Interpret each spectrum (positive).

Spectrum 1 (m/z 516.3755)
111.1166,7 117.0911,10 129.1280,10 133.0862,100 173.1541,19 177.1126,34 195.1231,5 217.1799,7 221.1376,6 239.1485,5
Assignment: [M+NH4]+ of C24H50O10; best candidate, uncertain: CCCCCCOCCOCCOCCOCCOCCOCCOCCOCCOCCO. Likely class: Organooxygen compounds. Eluted at 180 s.
Assigned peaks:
- 111.1166 C8H15+
- 117.0911 C6H13O2+
- 129.1280 C8H17O+
- 133.0862 C6H13O3+
- 173.1541 C10H21O2+
- 177.1126 C8H17O4+
- 195.1231 C8H19O5+
- 217.1799 C12H25O3+
- 239.1485 C10H23O6+
Candidates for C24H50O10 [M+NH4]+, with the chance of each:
- 61% CCCCCCOCCOCCOCCOCCOCCOCCOCCOCCOCCO
- 3% CCC(C)CCOCCOCCOCCOCCOCCOCCOCCOCCOCCO (in silico)
- 36% none of these

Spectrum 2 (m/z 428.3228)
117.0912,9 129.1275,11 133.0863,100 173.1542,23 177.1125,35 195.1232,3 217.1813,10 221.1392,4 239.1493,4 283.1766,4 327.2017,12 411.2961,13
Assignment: [M+NH4]+ of C20H42O8; best candidate, uncertain: CCCCCCOCCOCCOCCOCCOCCOCCOCCO. Eluted at 185 s.
Assigned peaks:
- 117.0912 C6H13O2+
- 129.1275 C8H17O+
- 133.0863 C6H13O3+
- 173.1542 C10H21O2+
- 177.1125 C8H17O4+
- 217.1813 C12H25O3+
- 221.1392 C10H21O5+
- 283.1766 C12H27O7+
- 327.2017 C14H31O8+
- 411.2961 C20H43O8+ loss of NH3
Candidates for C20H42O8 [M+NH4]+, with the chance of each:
- 51% CCCCCCOCCOCCOCCOCCOCCOCCOCCO
- 10% CCC(C)CCOCCOCCOCCOCCOCCOCCOCCO
- 6% CC(C)(C)CCOCCOCCOCCOCCOCCOCCOCCO
- 3% CCCC(C)COCCOCCOCCOCCOCCOCCOCCO
- 30% none of these

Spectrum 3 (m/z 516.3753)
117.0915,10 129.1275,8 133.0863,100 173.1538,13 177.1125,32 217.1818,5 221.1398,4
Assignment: [M+NH4]+ of C24H50O10; best candidate, uncertain: CCCCCCOCCOCCOCCOCCOCCOCCOCCOCCOCCO. Likely class: Organooxygen compounds. Eluted at 190 s.
Assigned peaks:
- 117.0915 C6H13O2+
- 129.1275 C8H17O+
- 133.0863 C6H13O3+
- 173.1538 C10H21O2+
- 177.1125 C8H17O4+
- 221.1398 C10H21O5+
Candidates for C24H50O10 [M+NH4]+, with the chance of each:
- 61% CCCCCCOCCOCCOCCOCCOCCOCCOCCOCCOCCO
- 3% CCC(C)CCOCCOCCOCCOCCOCCOCCOCCOCCOCCO (in silico)
- 36% none of these

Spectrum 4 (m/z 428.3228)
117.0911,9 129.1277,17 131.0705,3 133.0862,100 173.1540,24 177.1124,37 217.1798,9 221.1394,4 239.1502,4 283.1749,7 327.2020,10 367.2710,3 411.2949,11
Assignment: [M+NH4]+ of C20H42O8; best candidate, uncertain: CCCCCCOCCOCCOCCOCCOCCOCCOCCO. Likely class: Organooxygen compounds. Eluted at 195 s.
Assigned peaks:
- 117.0911 C6H13O2+
- 129.1277 C8H17O+
- 133.0862 C6H13O3+
- 173.1540 C10H21O2+
- 177.1124 C8H17O4+
- 217.1798 C12H25O3+
- 283.1749 C12H27O7+
- 327.2020 C14H31O8+
- 411.2949 C20H43O8+ loss of NH3
Candidates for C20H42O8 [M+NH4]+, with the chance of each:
- 51% CCCCCCOCCOCCOCCOCCOCCOCCOCCO
- 10% CCC(C)CCOCCOCCOCCOCCOCCOCCOCCO
- 6% CC(C)(C)CCOCCOCCOCCOCCOCCOCCOCCO
- 3% CCCC(C)COCCOCCOCCOCCOCCOCCOCCO
- 30% none of these

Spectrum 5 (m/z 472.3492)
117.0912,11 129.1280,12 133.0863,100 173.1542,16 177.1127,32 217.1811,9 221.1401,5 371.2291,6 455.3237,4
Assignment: [M+NH4]+ of C22H46O9; best candidate, uncertain: CCCCCCOCCOCCOCCOCCOCCOCCOCCOCCO. Eluted at 196 s.
Assigned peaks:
- 117.0912 C6H13O2+
- 129.1280 C8H17O+
- 133.0863 C6H13O3+
- 173.1542 C10H21O2+
- 177.1127 C8H17O4+
- 217.1811 C12H25O3+
- 371.2291 C16H35O9+
Candidates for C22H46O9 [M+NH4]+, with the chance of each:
- 65% CCCCCCOCCOCCOCCOCCOCCOCCOCCOCCO
- 8% CCC(C)CCOCCOCCOCCOCCOCCOCCOCCOCCO
- 27% none of these

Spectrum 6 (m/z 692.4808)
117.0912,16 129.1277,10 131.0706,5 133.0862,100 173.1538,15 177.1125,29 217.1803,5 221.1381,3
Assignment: Low-mass fragments fit 173.1538 C10H21O2+, 133.0862 C6H13O3+, 131.0706 C6H11O3+, 129.1277 C8H17O+, 117.0912 C6H13O2+. Possible markers: 133.0862 (polyethylene glycol unit). No confident formula. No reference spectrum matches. Eluted at 197 s.

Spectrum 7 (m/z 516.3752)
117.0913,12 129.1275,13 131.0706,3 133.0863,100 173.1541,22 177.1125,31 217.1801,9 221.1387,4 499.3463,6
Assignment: [M+NH4]+ of C24H50O10; best candidate, uncertain: CCCCCCOCCOCCOCCOCCOCCOCCOCCOCCOCCO. Likely class: Organooxygen compounds. Eluted at 200 s.
Assigned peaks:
- 117.0913 C6H13O2+
- 129.1275 C8H17O+
- 133.0863 C6H13O3+
- 173.1541 C10H21O2+
- 177.1125 C8H17O4+
- 217.1801 C12H25O3+
- 221.1387 C10H21O5+
Candidates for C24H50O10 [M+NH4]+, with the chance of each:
- 62% CCCCCCOCCOCCOCCOCCOCCOCCOCCOCCOCCO
- 3% CCC(C)CCOCCOCCOCCOCCOCCOCCOCCOCCOCCO (in silico)
- 35% none of these

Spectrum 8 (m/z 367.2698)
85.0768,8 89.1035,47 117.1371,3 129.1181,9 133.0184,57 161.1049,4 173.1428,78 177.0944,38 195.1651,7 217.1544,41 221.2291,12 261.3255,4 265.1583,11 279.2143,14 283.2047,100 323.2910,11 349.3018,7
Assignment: Composition C18H39O7+; not identified further. This scan alone may not settle the call. Much of the strong signal is not assigned to this ion. Eluted at 211 s.

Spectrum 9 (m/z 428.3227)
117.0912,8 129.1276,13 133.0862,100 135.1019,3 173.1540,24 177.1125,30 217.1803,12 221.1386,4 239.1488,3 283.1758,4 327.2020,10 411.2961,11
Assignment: [M+NH4]+ of C20H42O8; best candidate, uncertain: CCCCCCOCCOCCOCCOCCOCCOCCOCCO. Likely class: Organooxygen compounds. Eluted at 215 s.
Assigned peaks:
- 117.0912 C6H13O2+
- 129.1276 C8H17O+
- 133.0862 C6H13O3+
- 173.1540 C10H21O2+
- 177.1125 C8H17O4+
- 217.1803 C12H25O3+
- 221.1386 C10H21O5+
- 327.2020 C14H31O8+
- 411.2961 C20H43O8+ loss of NH3
Candidates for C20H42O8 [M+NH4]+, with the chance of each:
- 51% CCCCCCOCCOCCOCCOCCOCCOCCOCCO
- 10% CCC(C)CCOCCOCCOCCOCCOCCOCCOCCO
- 6% CC(C)(C)CCOCCOCCOCCOCCOCCOCCOCCO
- 3% CCCC(C)COCCOCCOCCOCCOCCOCCOCCO
- 30% none of these

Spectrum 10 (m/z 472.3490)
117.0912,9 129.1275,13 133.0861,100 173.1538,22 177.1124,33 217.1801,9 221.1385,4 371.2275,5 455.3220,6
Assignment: [M+NH4]+ of C22H46O9; best candidate, uncertain: CCCCCCOCCOCCOCCOCCOCCOCCOCCOCCO. Likely class: Organooxygen compounds. Eluted at 215 s.
Assigned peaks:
- 117.0912 C6H13O2+
- 129.1275 C8H17O+
- 133.0861 C6H13O3+
- 173.1538 C10H21O2+
- 177.1124 C8H17O4+
- 217.1801 C12H25O3+
- 221.1385 C10H21O5+
- 371.2275 C16H35O9+
- 455.3220 C22H47O9+ loss of NH3
Candidates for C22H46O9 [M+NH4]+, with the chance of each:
- 66% CCCCCCOCCOCCOCCOCCOCCOCCOCCOCCO
- 8% CCC(C)CCOCCOCCOCCOCCOCCOCCOCCOCCO
- 26% none of these

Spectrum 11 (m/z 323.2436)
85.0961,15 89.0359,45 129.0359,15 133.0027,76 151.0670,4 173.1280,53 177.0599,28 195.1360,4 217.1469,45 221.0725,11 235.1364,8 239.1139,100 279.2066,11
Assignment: Composition C16H35O6+; not identified further. This scan alone may not settle the call. Much of the strong signal is not assigned to this ion. Eluted at 216 s.

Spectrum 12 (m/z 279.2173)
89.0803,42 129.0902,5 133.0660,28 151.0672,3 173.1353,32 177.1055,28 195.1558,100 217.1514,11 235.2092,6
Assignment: Composition C14H31O5+; not identified further. This scan alone may not settle the call. Much of the strong signal is not assigned to this ion. Eluted at 216 s.

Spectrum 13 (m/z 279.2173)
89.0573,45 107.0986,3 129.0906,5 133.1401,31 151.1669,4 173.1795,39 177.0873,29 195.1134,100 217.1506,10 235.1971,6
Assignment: Composition C14H31O5+; not identified further. This scan alone may not settle the call. Much of the strong signal is not assigned to this ion. Eluted at 224 s.

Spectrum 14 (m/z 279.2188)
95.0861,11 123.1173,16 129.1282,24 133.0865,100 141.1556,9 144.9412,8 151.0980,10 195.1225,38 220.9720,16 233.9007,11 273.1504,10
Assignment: Low-mass fragments fit 151.0980 C7H11N4+, 133.0865 C6H13O3+, 129.1282 C8H17O+. Possible markers: 133.0865 (polyethylene glycol unit). No confident formula. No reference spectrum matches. Eluted at 235 s.

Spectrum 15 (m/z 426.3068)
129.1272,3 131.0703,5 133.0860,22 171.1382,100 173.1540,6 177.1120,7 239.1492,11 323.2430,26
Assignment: Best ion formula, uncertain: C20H44NO8+. Eluted at 236 s.
Assigned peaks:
- 131.0703 C6H11O3+
- 133.0860 C6H13O3+
- 171.1382 C10H19O2+
- 173.1540 C10H21O2+
- 177.1120 C8H17O4+
- 239.1492 C10H23O6+
- 323.2430 C16H35O6+

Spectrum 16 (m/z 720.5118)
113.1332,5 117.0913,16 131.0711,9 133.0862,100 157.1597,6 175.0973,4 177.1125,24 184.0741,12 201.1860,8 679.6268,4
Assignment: Low-mass fragments fit 133.0862 C6H13O3+, 131.0711 C6H11O3+, 117.0913 C6H13O2+, 113.1332 C8H17+. Possible markers: 133.0862 (polyethylene glycol unit). No confident formula. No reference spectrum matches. Eluted at 250 s.

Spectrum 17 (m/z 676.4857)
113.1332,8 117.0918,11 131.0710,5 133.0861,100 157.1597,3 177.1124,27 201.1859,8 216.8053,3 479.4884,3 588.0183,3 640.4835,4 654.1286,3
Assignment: [M+NH4]+ of C32H66O13; best candidate, uncertain: CCCCCCCCOCCOCCOCCOCCOCCOCCOCCOCCOCCOCCOCCOCCO. Eluted at 252 s.
Assigned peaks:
- 113.1332 C8H17+
- 117.0918 C6H13O2+
- 131.0710 C6H11O3+
- 133.0861 C6H13O3+
- 177.1124 C8H17O4+
- 201.1859 C12H25O2+
Candidates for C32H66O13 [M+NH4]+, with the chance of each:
- 62% CCCCCCCCOCCOCCOCCOCCOCCOCCOCCOCCOCCOCCOCCOCCO
- 38% none of these

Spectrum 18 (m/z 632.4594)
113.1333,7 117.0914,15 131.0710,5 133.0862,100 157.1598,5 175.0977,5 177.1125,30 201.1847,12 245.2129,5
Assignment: [M+NH4]+ of C30H62O12; best candidate, uncertain: CCCCCCCCOCCOCCOCCOCCOCCOCCOCCOCCOCCOCCOCCO. Eluted at 254 s.
Assigned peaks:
- 113.1333 C8H17+
- 117.0914 C6H13O2+
- 131.0710 C6H11O3+
- 133.0862 C6H13O3+
- 157.1598 C10H21O+
- 175.0977 C8H15O4+
- 177.1125 C8H17O4+
- 201.1847 C12H25O2+
Candidates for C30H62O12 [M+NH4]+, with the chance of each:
- 66% CCCCCCCCOCCOCCOCCOCCOCCOCCOCCOCCOCCOCCOCCO
- 34% none of these

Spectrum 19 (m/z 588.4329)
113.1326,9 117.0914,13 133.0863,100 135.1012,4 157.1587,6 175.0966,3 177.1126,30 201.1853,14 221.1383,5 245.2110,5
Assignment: [M+NH4]+ of C28H58O11; best candidate, uncertain: CCCCCCCCOCCOCCOCCOCCOCCOCCOCCOCCOCCOCCO. Eluted at 256 s.
Assigned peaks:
- 113.1326 C8H17+
- 117.0914 C6H13O2+
- 133.0863 C6H13O3+
- 135.1012 C6H15O3+
- 157.1587 C10H21O+
- 177.1126 C8H17O4+
- 201.1853 C12H25O2+
- 221.1383 C10H21O5+
- 245.2110 C14H29O3+
Candidates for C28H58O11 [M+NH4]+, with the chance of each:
- 59% CCCCCCCCOCCOCCOCCOCCOCCOCCOCCOCCOCCOCCO
- 5% CCCCC(CC)COCCOCCOCCOCCOCCOCCOCCOCCOCCOCCO
- 36% none of these

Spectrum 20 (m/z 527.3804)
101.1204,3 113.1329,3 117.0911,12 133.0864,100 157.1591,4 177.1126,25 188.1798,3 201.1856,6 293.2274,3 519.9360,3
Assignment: Likely formula C26H54O10 ([M+H]+, ion C26H55O10+). Eluted at 269 s.
Assigned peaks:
- 117.0911 C6H13O2+
- 133.0864 C6H13O3+
- 177.1126 C8H17O4+
- 201.1856 C12H25O2+
Candidates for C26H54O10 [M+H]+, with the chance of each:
- 34% CCCCCCCCOCCOCCOCCOCCOCCOCCOCCOCCOCCO
- 66% none of these

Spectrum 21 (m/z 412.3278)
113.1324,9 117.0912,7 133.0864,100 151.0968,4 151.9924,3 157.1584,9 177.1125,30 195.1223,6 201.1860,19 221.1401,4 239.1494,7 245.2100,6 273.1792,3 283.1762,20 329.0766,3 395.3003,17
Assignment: [M+NH4]+ of C20H42O7; best candidate, uncertain: CCCCCCCCOCCOCCOCCOCCOCCOCCO. Likely class: Organooxygen compounds. Eluted at 271 s.
Assigned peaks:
- 113.1324 C8H17+
- 117.0912 C6H13O2+
- 133.0864 C6H13O3+
- 157.1584 C10H21O+
- 177.1125 C8H17O4+
- 195.1223 C8H19O5+
- 201.1860 C12H25O2+
- 239.1494 C10H23O6+
- 283.1762 C12H27O7+
- 395.3003 C20H43O7+ loss of NH3
Candidates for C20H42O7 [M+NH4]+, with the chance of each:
- 54% CCCCCCCCOCCOCCOCCOCCOCCOCCO
- 46% none of these

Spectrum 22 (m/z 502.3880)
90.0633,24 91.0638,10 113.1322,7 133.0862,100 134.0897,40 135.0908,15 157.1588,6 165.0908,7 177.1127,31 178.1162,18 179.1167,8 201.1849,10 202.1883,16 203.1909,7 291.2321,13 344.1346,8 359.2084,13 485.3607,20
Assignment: Best ion formula, uncertain: C24H54NO9+. The selected precursor is its M+2 isotope peak. Eluted at 271 s.

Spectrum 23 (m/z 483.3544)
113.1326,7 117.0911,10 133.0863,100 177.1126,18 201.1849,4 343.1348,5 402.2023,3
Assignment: Likely formula C24H50O9 ([M+H]+, ion C24H51O9+). Eluted at 274 s.
Assigned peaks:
- 113.1326 C8H17+
- 117.0911 C6H13O2+
- 133.0863 C6H13O3+
- 177.1126 C8H17O4+
Candidates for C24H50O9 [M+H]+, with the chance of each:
- 34% CCCCCCCCOCCOCCOCCOCCOCCOCCOCCOCCO
- 66% none of these

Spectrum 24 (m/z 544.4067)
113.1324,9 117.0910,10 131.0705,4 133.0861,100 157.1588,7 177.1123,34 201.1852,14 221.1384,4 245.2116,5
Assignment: [M+NH4]+ of C26H54O10; best candidate, uncertain: CCCCCCCCOCCOCCOCCOCCOCCOCCOCCOCCOCCO. Likely class: Organooxygen compounds. Eluted at 278 s.
Assigned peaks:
- 113.1324 C8H17+
- 117.0910 C6H13O2+
- 131.0705 C6H11O3+
- 133.0861 C6H13O3+
- 157.1588 C10H21O+
- 177.1123 C8H17O4+
- 201.1852 C12H25O2+
- 221.1384 C10H21O5+
- 245.2116 C14H29O3+
Candidates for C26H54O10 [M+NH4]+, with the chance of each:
- 55% CCCCCCCCOCCOCCOCCOCCOCCOCCOCCOCCOCCO
- 6% CCCCC(CC)COCCOCCOCCOCCOCCOCCOCCOCCOCCO
- 39% none of these

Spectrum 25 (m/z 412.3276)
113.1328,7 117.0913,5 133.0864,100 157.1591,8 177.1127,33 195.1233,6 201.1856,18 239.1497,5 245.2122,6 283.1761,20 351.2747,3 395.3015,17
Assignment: [M+NH4]+ of C20H42O7; best candidate, uncertain: CCCCCCCCOCCOCCOCCOCCOCCOCCO. Eluted at 280 s.
Assigned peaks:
- 113.1328 C8H17+
- 117.0913 C6H13O2+
- 133.0864 C6H13O3+
- 157.1591 C10H21O+
- 177.1127 C8H17O4+
- 195.1233 C8H19O5+
- 201.1856 C12H25O2+
- 239.1497 C10H23O6+
- 283.1761 C12H27O7+
- 395.3015 C20H43O7+ loss of NH3
Candidates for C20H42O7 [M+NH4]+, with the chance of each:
- 54% CCCCCCCCOCCOCCOCCOCCOCCOCCO
- 46% none of these

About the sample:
Species: Homo sapiens
Acquired on: LTQ Orbitrap Velos
Preparation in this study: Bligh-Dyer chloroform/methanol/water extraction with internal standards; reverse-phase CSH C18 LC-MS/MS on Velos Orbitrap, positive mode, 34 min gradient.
Material: cells
Strain: HEK293T
Time: 48 h
Treatment: viral protein NSP4 plasmid
Project: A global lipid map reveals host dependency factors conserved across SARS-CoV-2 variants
